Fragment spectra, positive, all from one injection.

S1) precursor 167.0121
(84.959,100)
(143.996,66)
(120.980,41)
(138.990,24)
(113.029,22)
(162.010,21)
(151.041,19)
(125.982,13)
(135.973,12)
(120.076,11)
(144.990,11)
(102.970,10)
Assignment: Likely inorganic or metal-containing ion. It comes off at 68 s.

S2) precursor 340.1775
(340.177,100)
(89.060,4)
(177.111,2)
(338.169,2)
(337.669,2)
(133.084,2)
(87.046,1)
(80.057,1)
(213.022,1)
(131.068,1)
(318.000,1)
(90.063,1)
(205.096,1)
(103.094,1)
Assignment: Small ions: 89.060 C4H9O2+. Possible markers: 89.060 (polyethylene glycol unit). Formula: undetermined. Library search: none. It comes off at 138 s.

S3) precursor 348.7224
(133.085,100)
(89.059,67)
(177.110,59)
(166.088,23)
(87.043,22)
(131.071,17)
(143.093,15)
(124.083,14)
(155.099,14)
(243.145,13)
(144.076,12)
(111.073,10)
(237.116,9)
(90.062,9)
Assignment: Small ions: 89.059 C4H9O2+, 87.043 C4H7O2+. Possible markers: 89.059 (polyethylene glycol unit). Formula: undetermined. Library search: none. It comes off at 143 s.

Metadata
Organism: Homo sapiens
Mass spectrometer: maXis
Extract: 90% ethanol-water
Material: feces (swab extract)
Dataset: AMG Veg 500 09222016
Tags: fecal, American Gut, plant eaters
MassIVE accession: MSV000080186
